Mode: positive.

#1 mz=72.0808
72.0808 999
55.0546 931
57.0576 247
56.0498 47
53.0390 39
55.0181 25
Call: Ion formula C4H10N+; adduct and structure open. tR 0.7 min.
Fragment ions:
  55.0546: C4H7+ (loss of NH3)
  56.0498: C3H6N+ (loss of CH4)
  72.0808: C4H10N+ (precursor)

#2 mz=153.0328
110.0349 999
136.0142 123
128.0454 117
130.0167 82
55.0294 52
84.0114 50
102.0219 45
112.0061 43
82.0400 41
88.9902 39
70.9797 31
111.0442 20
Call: Unknown. tR 0.6 min.

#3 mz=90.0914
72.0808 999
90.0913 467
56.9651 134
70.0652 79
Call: [M+H]+ of C4H11NO; a weak lead is Dimethylethanolamine, CN(C)CCO or something close to it. tR 0.7 min.
Chance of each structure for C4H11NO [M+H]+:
  Dimethylethanolamine, CN(C)CCO 49%
  none of these 51%
Fragment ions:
  72.0808: C4H10N+ (loss of H2O)
  90.0913: C4H12NO+ (precursor)

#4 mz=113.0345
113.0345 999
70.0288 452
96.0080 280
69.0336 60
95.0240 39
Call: [M+H]+ of C4H4N2O2; a weak lead is Uracil, O=c1cc[nH]c(=O)[nH]1 or something close to it. Class: Diazines. tR 0.7 min.
Chance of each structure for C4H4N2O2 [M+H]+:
  Uracil, O=c1cc[nH]c(=O)[nH]1 39%
  none of these 61%
Fragment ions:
  70.0288: C3H4NO+ (loss of HNCO)
  95.0240: C4H3N2O+ (loss of H2O)
  96.0080: C4H2NO2+ (loss of NH3)
  113.0345: C4H5N2O2+ (precursor)

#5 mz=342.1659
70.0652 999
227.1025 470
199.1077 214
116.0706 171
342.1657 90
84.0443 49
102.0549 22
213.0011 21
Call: [M+H]+ of C15H23N3O6; probably Pro-Glu-Pro, O=C(O)CCC(NC(=O)C1CCCN1)C(=O)N1CCCC1C(=O)O or a near isomer. tR 0.6 min.
Chance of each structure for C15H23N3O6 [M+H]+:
  Pro-Glu-Pro, O=C(O)CCC(NC(=O)C1CCCN1)C(=O)N1CCCC1C(=O)O 73%
  none of these 27%
Fragment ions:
  70.0652: C4H8N+
  84.0443: C4H6NO+
  116.0706: C5H10NO2+
  199.1077: C9H15N2O3+
  227.1025: C10H15N2O4+
  342.1657: C15H24N3O6+ (precursor)

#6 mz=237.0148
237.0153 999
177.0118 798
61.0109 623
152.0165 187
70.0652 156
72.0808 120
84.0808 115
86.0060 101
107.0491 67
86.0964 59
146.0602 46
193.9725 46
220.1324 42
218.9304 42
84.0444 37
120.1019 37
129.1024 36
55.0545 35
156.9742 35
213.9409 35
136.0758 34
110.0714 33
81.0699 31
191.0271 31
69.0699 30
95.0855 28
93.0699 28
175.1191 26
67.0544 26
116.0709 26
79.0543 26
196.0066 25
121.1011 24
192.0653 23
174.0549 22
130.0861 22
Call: Tentatively 2-(4,5-dihydro-1,3-thiazol-2-yl)-1,3-benzothiazol-6-ol, Oc1ccc2nc(C3=NCCS3)sc2c1 (C10H8N2OS2, [M+H]+). Class: Benzothiazoles. tR 0.6 min.
Chance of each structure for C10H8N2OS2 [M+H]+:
  2-(4,5-dihydro-1,3-thiazol-2-yl)-1,3-benzothiazol-6-ol, Oc1ccc2nc(C3=NCCS3)sc2c1 53%
  2-(4,5-dihydro-1,3-thiazol-2-yl)-1,2-benzothiazol-3-one, O=c1c2ccccc2sn1C1=NCCS1 7%
  2-(4,5-dihydro-1,3-thiazol-2-yl)-1,3-benzothiazol-4-ol, Oc1cccc2sc(C3=NCCS3)nc12 3%
  none of these 37%
Fragment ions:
  61.0109: C2H5S+
  84.0444: C4H6NO+
  86.0060: C3H4NS+
  107.0491: C7H7O+
  146.0602: C9H8NO+ (loss of CHNS2)
  152.0165: C7H6NOS+ (loss of C3H3NS)
  177.0118: C8H5N2OS+ (loss of C2H4S)
  237.0153: C10H9N2OS2+ (precursor)

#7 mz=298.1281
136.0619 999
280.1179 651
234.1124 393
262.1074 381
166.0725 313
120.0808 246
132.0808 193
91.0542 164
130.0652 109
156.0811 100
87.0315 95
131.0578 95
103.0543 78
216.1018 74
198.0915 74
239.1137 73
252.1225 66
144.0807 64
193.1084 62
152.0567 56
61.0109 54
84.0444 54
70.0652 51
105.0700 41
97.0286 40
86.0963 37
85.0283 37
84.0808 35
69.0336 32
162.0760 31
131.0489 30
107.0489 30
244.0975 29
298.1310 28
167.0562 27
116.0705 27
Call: C14H20NO6+; most likely C14H19NO6 as [M+H]+. No structure assigned. Class: Carboxylic acids and derivatives. tR 0.6 min.
Chance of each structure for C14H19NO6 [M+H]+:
  O=C(O)C(Cc1ccccc1)NCC(=O)C(O)C(O)CO 17%
  O=C(O)C(Cc1ccccc1)NCC1(O)OCC(O)C1O 14%
  none of these 69%
Fragment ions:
  70.0652: C4H8N+
  84.0444: C4H6NO+
  91.0542: C7H7+
  103.0543: C8H7+
  105.0700: C8H9+
  120.0808: C8H10N+
  130.0652: C9H8N+
  132.0808: C9H10N+
  144.0807: C10H10N+
  156.0811: C11H10N+
  198.0915: C13H12NO+
  216.1018: C13H14NO2+ (loss of CH6O4)
  234.1124: C13H16NO3+ (loss of CH2O2 + H2O)
  252.1225: C13H18NO4+ (loss of CH2O2)
  262.1074: C14H16NO4+ (loss of 2 H2O)
  280.1179: C14H18NO5+ (loss of H2O)
  298.1310: C14H20NO6+ (precursor)

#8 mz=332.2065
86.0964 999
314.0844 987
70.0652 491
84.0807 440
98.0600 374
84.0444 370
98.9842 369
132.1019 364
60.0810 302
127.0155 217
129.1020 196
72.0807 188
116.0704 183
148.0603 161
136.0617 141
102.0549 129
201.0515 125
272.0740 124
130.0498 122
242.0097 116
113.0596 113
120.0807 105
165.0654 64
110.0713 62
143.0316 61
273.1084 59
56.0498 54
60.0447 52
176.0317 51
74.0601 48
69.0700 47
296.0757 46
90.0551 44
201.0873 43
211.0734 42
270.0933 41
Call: C16H30NO6+; most likely C16H29NO6 as [M+H]+. No structure assigned. tR 0.7 min.
Chance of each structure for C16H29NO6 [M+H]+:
  3-hydroxyundecanoyl glutamic acid, CCCCCCCCC(O)CC(=O)NC(CCC(=O)O)C(=O)O (in silico) 16%
  none of these 84%
Fragment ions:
  56.0498: C3H6N+
  60.0447: C2H6NO+
  60.0810: C3H10N+
  69.0700: C5H9+
  70.0652: C4H8N+
  72.0807: C4H10N+
  74.0601: C3H8NO+
  84.0444: C4H6NO+
  84.0807: C5H10N+
  86.0964: C5H12N+
  90.0551: C3H8NO2+
  98.0600: C5H8NO+
  102.0549: C4H8NO2+
  113.0596: C6H9O2+
  116.0704: C5H10NO2+
  120.0807: C8H10N+
  130.0498: C5H8NO3+
  132.1019: C6H14NO2+
  148.0603: C5H10NO4+

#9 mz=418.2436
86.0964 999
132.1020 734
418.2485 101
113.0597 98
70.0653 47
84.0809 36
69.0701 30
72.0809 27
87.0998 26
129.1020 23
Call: Ion formula probably C20H36NO8+. tR 0.7 min.
Fragment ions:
  70.0653: C4H8N+
  86.0964: C5H12N+
  113.0597: C6H9O2+
  132.1020: C6H14NO2+

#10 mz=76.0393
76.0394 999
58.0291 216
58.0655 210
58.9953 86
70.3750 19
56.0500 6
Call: C2H6NO2+; most likely C2H5NO2 as [M+H]+. No structure assigned. tR 0.6 min.

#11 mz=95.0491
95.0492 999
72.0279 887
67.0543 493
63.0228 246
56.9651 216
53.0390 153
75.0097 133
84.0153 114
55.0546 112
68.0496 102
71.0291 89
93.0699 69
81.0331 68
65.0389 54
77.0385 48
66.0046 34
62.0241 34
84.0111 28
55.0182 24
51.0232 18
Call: Ion formula C6H7O+; adduct and structure open. A better scan would help confirm this. tR 0.6 min.

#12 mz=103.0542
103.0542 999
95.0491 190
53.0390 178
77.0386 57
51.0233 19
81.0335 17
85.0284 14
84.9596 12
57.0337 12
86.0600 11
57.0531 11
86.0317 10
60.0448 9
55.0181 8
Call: Ion formula C8H7+; adduct and structure open. tR 0.6 min.
Fragment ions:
  51.0233: C4H3+ (loss of C4H4)
  53.0390: C4H5+ (loss of C4H2)
  77.0386: C6H5+ (loss of C2H2)
  103.0542: C8H7+ (precursor)

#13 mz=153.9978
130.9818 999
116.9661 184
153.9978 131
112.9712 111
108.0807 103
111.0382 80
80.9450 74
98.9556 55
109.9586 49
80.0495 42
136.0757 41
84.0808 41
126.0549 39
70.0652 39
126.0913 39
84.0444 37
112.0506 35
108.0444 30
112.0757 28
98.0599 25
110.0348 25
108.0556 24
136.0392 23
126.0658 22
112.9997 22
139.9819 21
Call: Likely inorganic or metal-containing ion. tR 0.7 min.

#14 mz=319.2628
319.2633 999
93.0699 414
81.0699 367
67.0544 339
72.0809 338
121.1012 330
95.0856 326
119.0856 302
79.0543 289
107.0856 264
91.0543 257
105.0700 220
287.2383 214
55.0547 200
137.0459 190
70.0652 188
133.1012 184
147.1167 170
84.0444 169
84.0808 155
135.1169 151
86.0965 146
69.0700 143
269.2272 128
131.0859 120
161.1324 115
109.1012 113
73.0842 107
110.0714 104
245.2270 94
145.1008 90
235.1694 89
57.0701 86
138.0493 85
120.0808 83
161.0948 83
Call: Fragments with one fitting formula: 161.1324 C12H17+, 147.1167 C11H15+, 145.1008 C11H13+, 135.1169 C10H15+, 133.1012 C10H13+, 131.0859 C10H11+, 121.1012 C9H13+, 119.0856 C9H11+, 110.0714 C5H8N3+, 109.1012 C8H13+, 107.0856 C8H11+, 105.0700 C8H9+, 95.0856 C7H11+, 93.0699 C7H9+, 91.0543 C7H7+, 86.0965 C5H12N+, 84.0808 C5H10N+, 84.0444 C4H6NO+, 81.0699 C6H9+, 79.0543 C6H7+, 72.0809 C4H10N+, 70.0652 C4H8N+, 69.0700 C5H9+, 67.0544 C5H7+, 57.0701 C4H9+, 55.0547 C4H7+. Possible markers: 110.0714 (histidine immonium), 91.0543 (benzyl or tropylium), 86.0965 (leucine or isoleucine immonium). tR 0.7 min.

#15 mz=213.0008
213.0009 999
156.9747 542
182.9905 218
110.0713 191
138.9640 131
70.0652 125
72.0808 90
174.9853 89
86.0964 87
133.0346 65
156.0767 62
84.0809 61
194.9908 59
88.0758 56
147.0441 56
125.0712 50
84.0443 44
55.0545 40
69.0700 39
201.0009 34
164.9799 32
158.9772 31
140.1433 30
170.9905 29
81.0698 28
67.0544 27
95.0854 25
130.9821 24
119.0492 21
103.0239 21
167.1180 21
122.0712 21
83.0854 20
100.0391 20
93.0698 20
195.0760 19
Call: Precursor loses H2O to 194.9908, CH2O to 182.9905, HPO3 to 133.0346. tR 0.6 min.

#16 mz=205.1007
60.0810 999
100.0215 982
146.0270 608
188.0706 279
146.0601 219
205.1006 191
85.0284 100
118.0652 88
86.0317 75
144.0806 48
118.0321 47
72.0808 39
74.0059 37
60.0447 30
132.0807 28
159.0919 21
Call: Ion formula probably C8H17N2O2S+. tR 0.6 min.
Chance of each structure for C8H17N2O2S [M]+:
  C[N+](C)(C)CC1NC(C(=O)O)CS1 (in silico) 17%
  none of these 83%
Fragment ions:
  60.0810: C3H10N+
  85.0284: C4H5O2+
  100.0215: C4H6NS+
  118.0321: C4H8NOS+ (loss of C4H9NO)
  118.0652: C8H8N+ (loss of H9NO2S)
  146.0270: C5H8NO2S+ (loss of C3H9N)
  205.1006: C8H17N2O2S+ (precursor)

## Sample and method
Species: Mus musculus
Acquired on: Q Exactive
Run details: method: C8 reverse phase, positive mode, Q Exactive ddMS2; health: healthy; distance from anus: 15 cm; time: 12 days post infection; material: small intestine tissue; treatment: uninfected control; setting: ileum
Dataset: Mice GIMap Small-Intestine Positive
